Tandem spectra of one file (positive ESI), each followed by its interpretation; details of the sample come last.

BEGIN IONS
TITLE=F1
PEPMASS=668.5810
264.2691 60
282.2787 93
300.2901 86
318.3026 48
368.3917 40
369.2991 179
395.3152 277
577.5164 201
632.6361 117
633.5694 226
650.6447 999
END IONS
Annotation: Composition C40H78NO6+; not identified further. A better scan would help confirm this. RT = 519 s

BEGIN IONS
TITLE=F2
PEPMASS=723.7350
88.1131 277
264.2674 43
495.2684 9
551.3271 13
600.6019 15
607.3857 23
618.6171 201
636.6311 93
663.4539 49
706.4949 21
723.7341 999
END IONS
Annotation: By mass alone: 88.1131 C5H14N+. Formula candidates: C46H95N2O3+ (40% of fragment height). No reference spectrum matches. RT = 520 s

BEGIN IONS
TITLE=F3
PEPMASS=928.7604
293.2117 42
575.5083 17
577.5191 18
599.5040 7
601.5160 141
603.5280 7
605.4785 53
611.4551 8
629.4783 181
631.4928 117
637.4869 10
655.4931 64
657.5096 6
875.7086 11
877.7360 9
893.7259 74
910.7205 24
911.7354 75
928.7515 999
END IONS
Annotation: Mass differences fit NH3 to 911.7354, H2O + NH3 to 893.7259. No formula scored well. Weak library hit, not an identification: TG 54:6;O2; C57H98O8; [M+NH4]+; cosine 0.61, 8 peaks. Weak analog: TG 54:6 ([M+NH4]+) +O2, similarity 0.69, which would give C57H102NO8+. RT = 528 s

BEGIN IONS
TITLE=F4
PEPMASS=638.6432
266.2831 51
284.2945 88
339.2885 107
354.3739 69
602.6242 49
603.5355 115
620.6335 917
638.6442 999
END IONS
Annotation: Probably Cer 41:0;O2, C41H83NO3, as [M+H]+. Estimated probability 0.80. RT = 529 s.
Fragment ions: m/z 266.2831 C18H36N+ | m/z 284.2945 C18H38NO+ | m/z 339.2885 C21H39O3+ | m/z 354.3739 C23H48NO+ | m/z 602.6242 C41H80NO+ | m/z 620.6335 C41H82NO2+ | m/z 638.6442 C41H84NO3+ (precursor)

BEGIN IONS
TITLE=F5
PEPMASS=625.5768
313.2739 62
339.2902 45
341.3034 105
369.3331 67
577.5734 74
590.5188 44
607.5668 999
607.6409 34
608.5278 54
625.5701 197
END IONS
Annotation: Ion formula probably C39H77O5+. RT = 532 s.
Fragment ions: m/z 313.2739 C19H37O3+ | m/z 339.2902 C21H39O3+ | m/z 341.3034 C21H41O3+ | m/z 607.5668 C39H75O4+ | m/z 625.5701 C39H77O5+ (precursor)

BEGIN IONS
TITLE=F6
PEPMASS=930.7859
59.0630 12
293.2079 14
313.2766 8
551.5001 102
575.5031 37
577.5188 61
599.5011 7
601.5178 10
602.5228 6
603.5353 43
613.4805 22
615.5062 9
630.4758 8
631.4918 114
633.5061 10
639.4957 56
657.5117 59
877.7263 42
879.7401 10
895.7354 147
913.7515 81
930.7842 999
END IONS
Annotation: Ion formula probably C54H109NO8P+. Estimated probability 0.62. RT = 534 s.
Fragment ions: m/z 577.5188 C37H69O4+ | m/z 613.4805 C32H70O8P+ | m/z 639.4957 C34H72O8P+ | m/z 930.7842 C54H109NO8P+ (precursor)

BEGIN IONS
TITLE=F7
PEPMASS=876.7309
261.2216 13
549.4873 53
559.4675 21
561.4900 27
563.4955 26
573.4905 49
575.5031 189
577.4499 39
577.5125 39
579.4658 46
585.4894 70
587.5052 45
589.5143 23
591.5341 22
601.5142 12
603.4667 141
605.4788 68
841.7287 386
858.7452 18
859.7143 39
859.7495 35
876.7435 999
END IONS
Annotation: Ion formula probably C53H98NO8+. RT = 543 s

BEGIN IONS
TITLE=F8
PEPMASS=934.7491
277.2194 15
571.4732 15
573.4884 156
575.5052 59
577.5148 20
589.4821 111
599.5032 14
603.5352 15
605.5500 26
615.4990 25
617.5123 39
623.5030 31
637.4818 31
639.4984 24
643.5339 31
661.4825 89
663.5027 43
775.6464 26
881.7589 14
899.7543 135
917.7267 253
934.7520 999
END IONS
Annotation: Ion formula probably C57H101NNaO7+. This ion alone may not settle the call. Estimated probability 0.64. RT = 544 s.
Fragment ions: m/z 575.5052 C37H67O4+ | m/z 577.5148 C35H70NaO4+ | m/z 643.5339 C41H71O5+ | m/z 661.4825 C41H66NaO5+ | m/z 881.7589 C57H101O6+ | m/z 917.7267 C57H98NaO7+ | m/z 934.7520 C57H101NNaO7+ (precursor)

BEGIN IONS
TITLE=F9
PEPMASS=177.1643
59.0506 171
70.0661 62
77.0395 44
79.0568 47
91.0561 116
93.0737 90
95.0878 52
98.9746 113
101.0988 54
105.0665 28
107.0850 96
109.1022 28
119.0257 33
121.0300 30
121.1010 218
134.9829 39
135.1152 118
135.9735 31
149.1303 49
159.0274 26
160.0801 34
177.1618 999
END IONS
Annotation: Mass differences fit C4H8 to 121.1010, C5H8 to 109.1022. By mass alone: 121.1010 C9H13+, 109.1022 C8H13+, 107.0850 C8H11+, 77.0395 C6H5+. No formula scored well. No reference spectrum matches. RT = 544 s

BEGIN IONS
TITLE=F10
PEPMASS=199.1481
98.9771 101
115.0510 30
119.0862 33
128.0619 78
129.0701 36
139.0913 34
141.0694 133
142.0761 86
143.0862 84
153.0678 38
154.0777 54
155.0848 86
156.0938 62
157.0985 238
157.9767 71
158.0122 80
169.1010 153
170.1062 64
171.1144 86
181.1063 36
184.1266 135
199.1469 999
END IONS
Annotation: Composition C15H19+; not identified further. A better scan would help confirm this. RT = 545 s

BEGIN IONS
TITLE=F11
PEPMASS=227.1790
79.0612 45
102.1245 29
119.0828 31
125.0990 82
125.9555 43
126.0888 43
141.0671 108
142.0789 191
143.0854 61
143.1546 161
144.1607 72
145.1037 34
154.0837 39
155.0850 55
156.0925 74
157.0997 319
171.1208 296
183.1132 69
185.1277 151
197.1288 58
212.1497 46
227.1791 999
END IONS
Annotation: Ion formula probably C17H23+. A better scan would help confirm this. RT = 545 s

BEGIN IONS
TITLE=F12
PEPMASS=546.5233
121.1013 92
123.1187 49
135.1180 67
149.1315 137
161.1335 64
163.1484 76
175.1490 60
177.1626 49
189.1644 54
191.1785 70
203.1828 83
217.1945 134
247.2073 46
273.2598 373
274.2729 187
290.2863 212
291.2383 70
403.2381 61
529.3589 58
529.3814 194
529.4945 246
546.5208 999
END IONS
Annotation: By mass alone: 163.1484 C12H19+, 161.1335 C12H17+, 121.1013 C9H13+. No formula scored well. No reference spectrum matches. RT = 549 s

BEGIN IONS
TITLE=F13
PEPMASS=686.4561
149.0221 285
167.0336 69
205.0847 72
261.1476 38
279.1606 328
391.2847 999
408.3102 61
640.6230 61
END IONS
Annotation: Formula candidates: C35H64N3O10+ (80% of fragment height). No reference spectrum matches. RT = 552 s

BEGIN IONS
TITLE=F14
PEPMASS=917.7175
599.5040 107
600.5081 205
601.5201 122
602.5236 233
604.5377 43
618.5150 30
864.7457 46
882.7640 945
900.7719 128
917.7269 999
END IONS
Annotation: Composition C57H98NaO7+; not identified further. This ion alone may not settle the call. RT = 553 s

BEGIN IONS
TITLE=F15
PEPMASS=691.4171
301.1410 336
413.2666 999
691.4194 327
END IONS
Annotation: Ion formula probably C40H60NaO8+. Estimated probability 0.59. RT = 555 s.
Fragment ions: m/z 301.1410 C16H22NaO4+ | m/z 691.4194 C40H60NaO8+ (precursor)

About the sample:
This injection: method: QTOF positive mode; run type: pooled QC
Study: Metabolomics Workbench ST000683 - GNPS - Untargeted Lipidomics for hepatic lipid profile wild type versus knockout
